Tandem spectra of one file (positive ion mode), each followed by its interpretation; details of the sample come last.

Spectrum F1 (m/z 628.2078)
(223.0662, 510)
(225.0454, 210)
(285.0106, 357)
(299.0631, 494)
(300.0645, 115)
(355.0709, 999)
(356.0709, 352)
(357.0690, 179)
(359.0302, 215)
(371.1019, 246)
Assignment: Likely siloxane background ion. (p = 0.95). Retention 9.0 min.

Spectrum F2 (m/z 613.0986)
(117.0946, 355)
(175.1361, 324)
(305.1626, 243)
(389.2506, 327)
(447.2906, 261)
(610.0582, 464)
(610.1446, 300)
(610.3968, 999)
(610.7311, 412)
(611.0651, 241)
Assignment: Formula: undetermined. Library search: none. Retention 9.3 min.

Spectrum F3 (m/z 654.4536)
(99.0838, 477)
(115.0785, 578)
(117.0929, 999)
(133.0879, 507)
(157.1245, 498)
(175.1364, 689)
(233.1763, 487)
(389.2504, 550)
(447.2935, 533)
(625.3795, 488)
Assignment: Fragments with one fitting formula: 157.1245 C9H17O2+, 117.0929 C6H13O2+. Formula: undetermined. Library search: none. Retention 9.4 min.

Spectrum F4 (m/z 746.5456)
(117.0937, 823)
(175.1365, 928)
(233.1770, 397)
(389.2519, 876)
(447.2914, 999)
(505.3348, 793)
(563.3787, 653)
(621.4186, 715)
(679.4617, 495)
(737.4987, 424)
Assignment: Formula: undetermined. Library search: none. Retention 9.4 min.

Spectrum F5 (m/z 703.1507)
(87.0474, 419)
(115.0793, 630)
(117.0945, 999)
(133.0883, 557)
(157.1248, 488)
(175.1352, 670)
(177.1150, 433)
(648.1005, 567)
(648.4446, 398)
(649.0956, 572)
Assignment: Likely siloxane background ion. A better scan would help confirm this. (p = 0.93). Retention 9.5 min.

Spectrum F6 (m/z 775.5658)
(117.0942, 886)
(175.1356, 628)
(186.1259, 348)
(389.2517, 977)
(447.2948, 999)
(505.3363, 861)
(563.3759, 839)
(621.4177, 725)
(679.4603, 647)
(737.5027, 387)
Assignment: Formula: undetermined. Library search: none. Retention 9.6 min.

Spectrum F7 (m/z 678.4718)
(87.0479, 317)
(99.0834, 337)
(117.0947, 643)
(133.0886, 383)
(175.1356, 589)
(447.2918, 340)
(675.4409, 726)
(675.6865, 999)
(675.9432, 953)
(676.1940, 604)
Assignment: Best ion formula, uncertain: C35H69NO9P+. This spectrum alone may not be enough to confirm it. Retention 9.8 min.

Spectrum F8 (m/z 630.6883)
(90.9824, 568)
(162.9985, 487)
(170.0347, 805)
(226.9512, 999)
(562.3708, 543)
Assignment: Likely inorganic or metal-containing ion. A better scan would help confirm this. (p = 0.75). Retention 11.5 min.

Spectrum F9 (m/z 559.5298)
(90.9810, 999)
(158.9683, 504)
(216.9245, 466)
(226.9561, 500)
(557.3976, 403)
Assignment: Likely inorganic or metal-containing ion. A better scan would help confirm this. (p = 0.72). Retention 11.6 min.

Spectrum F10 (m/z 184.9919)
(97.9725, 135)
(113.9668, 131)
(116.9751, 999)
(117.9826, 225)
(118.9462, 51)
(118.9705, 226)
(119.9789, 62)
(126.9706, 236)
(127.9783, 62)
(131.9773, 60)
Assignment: Likely inorganic or metal-containing ion. (p = 0.80). Retention 12.4 min.

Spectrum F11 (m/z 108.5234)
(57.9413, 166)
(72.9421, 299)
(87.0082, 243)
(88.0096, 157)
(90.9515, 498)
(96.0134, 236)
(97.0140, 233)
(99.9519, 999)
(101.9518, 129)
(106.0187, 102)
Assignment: Likely inorganic or metal-containing ion. (p = 0.80). Retention 12.4 min.

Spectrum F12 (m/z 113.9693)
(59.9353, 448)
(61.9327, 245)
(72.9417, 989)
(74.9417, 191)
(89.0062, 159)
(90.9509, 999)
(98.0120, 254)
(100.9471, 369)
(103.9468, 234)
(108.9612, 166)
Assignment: Likely inorganic or metal-containing ion. (p = 0.80). Retention 12.4 min.

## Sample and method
Organism or sample type: Mus musculus
Mass spectrometer: impact
Study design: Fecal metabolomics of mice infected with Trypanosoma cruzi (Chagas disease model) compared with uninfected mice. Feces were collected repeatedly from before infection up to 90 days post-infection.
This injection: health: healthy; material: feces; time: day 7 post-infection; latitude and longitude as deposited: 32.84 N, 117.26 W; treatment: uninfected control; extract: 50% methanol; method: LC-MS C18 positive ESI, maXis Impact; infection phase: post
Accession: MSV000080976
